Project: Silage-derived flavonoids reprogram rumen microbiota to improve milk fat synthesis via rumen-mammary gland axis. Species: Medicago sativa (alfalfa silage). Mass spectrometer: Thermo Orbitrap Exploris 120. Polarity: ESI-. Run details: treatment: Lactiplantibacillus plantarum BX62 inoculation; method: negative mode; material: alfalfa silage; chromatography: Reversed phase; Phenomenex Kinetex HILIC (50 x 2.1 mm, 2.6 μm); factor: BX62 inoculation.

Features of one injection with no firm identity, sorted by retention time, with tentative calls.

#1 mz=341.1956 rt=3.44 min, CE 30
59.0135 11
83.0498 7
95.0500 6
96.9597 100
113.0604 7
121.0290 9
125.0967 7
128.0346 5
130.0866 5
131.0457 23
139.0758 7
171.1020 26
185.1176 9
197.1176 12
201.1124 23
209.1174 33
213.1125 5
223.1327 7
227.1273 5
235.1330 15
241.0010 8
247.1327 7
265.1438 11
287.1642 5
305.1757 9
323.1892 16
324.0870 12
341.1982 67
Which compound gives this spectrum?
Ion C18H29O6-, likely [M-H]- of C18H30O6; structure open. The spectrum may be mixed.

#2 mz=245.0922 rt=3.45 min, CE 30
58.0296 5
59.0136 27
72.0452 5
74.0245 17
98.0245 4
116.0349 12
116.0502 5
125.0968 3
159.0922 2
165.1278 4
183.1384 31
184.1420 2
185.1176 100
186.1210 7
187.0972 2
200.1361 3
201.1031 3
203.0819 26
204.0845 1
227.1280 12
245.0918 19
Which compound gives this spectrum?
Composition C13H13N2O3-; not identified further. The spectrum may be mixed.

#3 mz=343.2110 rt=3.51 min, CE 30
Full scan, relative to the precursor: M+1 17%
57.0343 1 C3H5O-
59.0136 4 C2H3O2-
85.0291 2 C4H5O2-
87.0447 1 C4H7O2-
96.9597 2
97.0658 1 C6H9O-
98.9560 2
153.1281 1 C10H17O- (loss of C8H14O5)
171.1020 1 C9H15O3- (loss of C9H16O3)
181.1227 2 C11H17O2- (loss of C7H14O4)
187.0968 1 C9H15O4- (loss of C9H16O2)
197.1173 1 C11H17O3- (loss of C7H14O3)
199.1333 2 C11H19O3- (loss of C7H12O3)
201.1125 1 C10H17O4- (loss of C8H14O2)
209.1174 1 C12H17O3- (loss of C6H14O3)
211.1333 2 C12H19O3- (loss of C6H12O3)
221.1543 1 C14H21O2- (loss of C4H10O4)
225.1503 2
227.1283 1 C12H19O4- (loss of C6H12O2)
229.1437 1 C12H21O4- (loss of C6H10O2)
237.1495 1 C14H21O3- (loss of C4H10O3)
245.1398 1
255.1582 1
267.1588 2 C15H23O4- (loss of C3H8O2)
285.1686 1
299.0547 1
325.2013 4 C18H29O5- (loss of H2O)
343.2110 100 precursor
What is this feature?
Tentatively delta14-9-PhytoF, CCC(O)C=CC(O)C1CC(O)C(CCCCCCCC(=O)O)O1 or a related isomer (C18H32O6, [M-H]-). (p = 0.52)

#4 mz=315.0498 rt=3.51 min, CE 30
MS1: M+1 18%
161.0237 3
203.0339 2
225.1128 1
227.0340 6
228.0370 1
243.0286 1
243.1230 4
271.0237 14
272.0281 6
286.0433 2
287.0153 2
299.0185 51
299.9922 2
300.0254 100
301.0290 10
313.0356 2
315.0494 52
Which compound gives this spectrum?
Composition C16H11O7-; not identified further.

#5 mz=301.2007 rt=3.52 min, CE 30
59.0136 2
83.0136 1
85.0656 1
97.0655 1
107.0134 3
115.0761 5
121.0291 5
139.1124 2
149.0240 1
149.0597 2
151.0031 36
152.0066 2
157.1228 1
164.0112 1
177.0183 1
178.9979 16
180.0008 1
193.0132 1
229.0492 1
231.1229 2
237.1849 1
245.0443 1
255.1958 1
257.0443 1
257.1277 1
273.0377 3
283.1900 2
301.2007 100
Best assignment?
Tentative composition C16H29O5-. The spectrum may be mixed.

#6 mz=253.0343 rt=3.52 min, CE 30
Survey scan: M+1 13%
59.0136 100 C2H3O2- (loss of C9H6O5)
60.0169 1
87.0085 39 C3H3O3- (loss of C8H6O4)
103.0033 38 C3H3O4- (loss of C8H6O3)
121.0291 60 C7H5O2- (loss of C4H4O5)
122.0326 2
130.9982 17 C4H3O5- (loss of C7H6O2)
193.0705 2
208.0971 6
209.1211 2
234.0765 3
235.1331 2
253.0368 1 precursor
What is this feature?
Tentatively Benzoyl meso-tartaric acid, O=C(OC(C(=O)O)C(O)C(=O)O)c1ccccc1 (C11H10O7, [M-H]-). Class: Benzene and substituted derivatives. (p = 0.67).
Candidates for C11H10O7 [M-H]-, with the chance of each: Benzoyl meso-tartaric acid, O=C(OC(C(=O)O)C(O)C(=O)O)c1ccccc1 67%; 4-benzoyloxy-2,3-dihydroxy-4-oxobutanoic acid, O=C(OC(=O)C(O)C(O)C(=O)O)c1ccccc1 8%; none of these 25%

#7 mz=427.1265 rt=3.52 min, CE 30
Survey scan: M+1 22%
59.0136 10 C2H3O2-
74.0246 2
79.9569 1
85.0290 1
96.9597 100 HO4S-
113.0241 1
118.0504 2
168.9804 3
211.9990 2
242.0090 4
256.9962 60 C6H9O9S- (loss of C10H18O2)
257.9995 3
299.0451 2
312.0508 5
329.0661 2
369.0860 2
384.2388 4
395.1003 5 C15H23O10S- (loss of CH4O)
409.1148 1
427.1266 31 precursor
Identity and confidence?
Tentative composition C16H27O11S-. (p = 0.51)

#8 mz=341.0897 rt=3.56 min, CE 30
59.0136 2 C2H3O2-
71.0500 2 C4H7O-
83.0499 1 C5H7O-
85.0293 1 C4H5O2-
95.0499 1 C6H7O-
96.9597 16 HO4S-
99.0447 2 C5H7O2-
125.0965 1 C8H13O-
151.0759 1 C9H11O2- (loss of C3H10O7S)
171.1021 6 C9H15O3- (loss of C3H6O6S)
175.0396 2 C10H7O3- (loss of C2H14O6S)
185.1176 3 C10H17O3- (loss of C2H4O6S)
197.1173 1 C11H17O3- (loss of CH4O6S)
201.1124 7 C10H17O4- (loss of C2H4O5S)
209.1176 5
223.1340 1
227.1283 2
235.1331 4
253.1438 5
256.9964 1 C6H9O9S- (loss of C6H12)
279.1952 3
287.1633 2
297.2061 1
305.1747 3
323.1853 4
324.1762 1
329.0651 2
341.0898 100 precursor
Best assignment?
Ion C12H21O9S-, likely [M-H]- of C12H22O9S; structure open. This scan alone may not settle the call. (p = 0.79) The spectrum may be mixed.

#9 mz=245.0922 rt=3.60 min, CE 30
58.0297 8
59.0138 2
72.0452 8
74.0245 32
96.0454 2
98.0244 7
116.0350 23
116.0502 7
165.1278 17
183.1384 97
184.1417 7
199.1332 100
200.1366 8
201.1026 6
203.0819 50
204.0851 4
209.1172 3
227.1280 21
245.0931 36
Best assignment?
Composition C13H13N2O3-; not identified further. The spectrum may be mixed.

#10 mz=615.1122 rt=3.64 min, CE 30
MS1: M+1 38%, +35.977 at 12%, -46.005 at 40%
85.0292 3
89.0243 3
96.9601 2
113.0244 3
119.0501 3
135.0445 9 C8H7O2-
151.0039 4
152.0116 4
161.0244 3
193.0512 3
245.0938 4
269.0446 20 C15H9O5-
270.0512 6
284.0325 3
285.0393 100 C15H9O6-
286.0431 10
307.0213 26
308.0262 3
314.0431 3
329.0657 18 C17H13O7-
332.1624 4
358.1400 12
359.1438 3
417.1003 7
443.1617 5
452.2189 6
478.1924 7
571.3033 4
Annotation?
Tentative composition C32H23O13-. Another ion of the same compound would help confirm this. (p = 0.71)

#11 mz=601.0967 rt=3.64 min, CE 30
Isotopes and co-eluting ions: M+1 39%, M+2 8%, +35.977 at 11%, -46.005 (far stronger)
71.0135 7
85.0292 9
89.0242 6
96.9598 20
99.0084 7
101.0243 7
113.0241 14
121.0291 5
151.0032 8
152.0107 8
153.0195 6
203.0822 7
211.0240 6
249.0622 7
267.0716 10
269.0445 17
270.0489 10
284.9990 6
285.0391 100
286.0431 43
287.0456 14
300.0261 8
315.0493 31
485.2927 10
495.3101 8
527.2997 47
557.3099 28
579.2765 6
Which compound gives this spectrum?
Tentative composition C31H21O13-. Another ion of the same compound would help confirm this.

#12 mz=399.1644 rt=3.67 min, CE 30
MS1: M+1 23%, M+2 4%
59.0136 100 C2H3O2-
71.0135 1
71.0501 1
85.0293 3
87.0085 4
88.0401 8
89.0241 4 C3H5O3-
99.0083 2
113.0240 2
130.0868 2
149.0452 3
152.0109 3
161.1329 4
163.1120 2
193.0511 2
205.1223 2
207.1015 2
223.1331 85 C13H19O3- (loss of C6H8O6)
224.1364 8
267.1231 36 C14H19O5- (loss of C5H8O4)
267.1566 2
268.1269 3
269.0447 9
270.0483 3
367.1929 2
382.1976 6
382.7002 4
383.2019 2
Best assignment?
Tentative composition C19H27O9-. (p = 0.59)

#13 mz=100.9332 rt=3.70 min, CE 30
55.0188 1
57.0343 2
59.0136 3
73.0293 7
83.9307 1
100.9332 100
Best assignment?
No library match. No confident formula.

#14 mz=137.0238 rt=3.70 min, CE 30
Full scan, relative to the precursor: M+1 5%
93.0342 100 C6H5O- (loss of CO2)
94.0376 4
137.0239 85 precursor
Which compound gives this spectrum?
Tentatively Salicylic acid, O=C(O)c1ccccc1O (C7H6O3, [M-H]-). (p = 0.52).
Candidates for C7H6O3 [M-H]-, with the chance of each: Salicylic acid, O=C(O)c1ccccc1O 52%; 4-Hydroxybenzoic acid, O=C(O)c1ccc(O)cc1 18%; O=C(O)C1=CC(=CO)C=C1 5%; none of these 25%

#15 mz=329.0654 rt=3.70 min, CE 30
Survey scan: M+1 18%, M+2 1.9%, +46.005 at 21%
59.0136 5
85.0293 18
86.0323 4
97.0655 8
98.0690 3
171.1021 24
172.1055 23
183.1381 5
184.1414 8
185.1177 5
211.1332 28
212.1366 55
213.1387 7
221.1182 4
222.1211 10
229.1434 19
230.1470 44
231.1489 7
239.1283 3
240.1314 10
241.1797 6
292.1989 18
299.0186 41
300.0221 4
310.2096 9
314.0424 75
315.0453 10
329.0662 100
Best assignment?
Ion C17H13O7-, likely [M-H]- of C17H14O7; structure open.
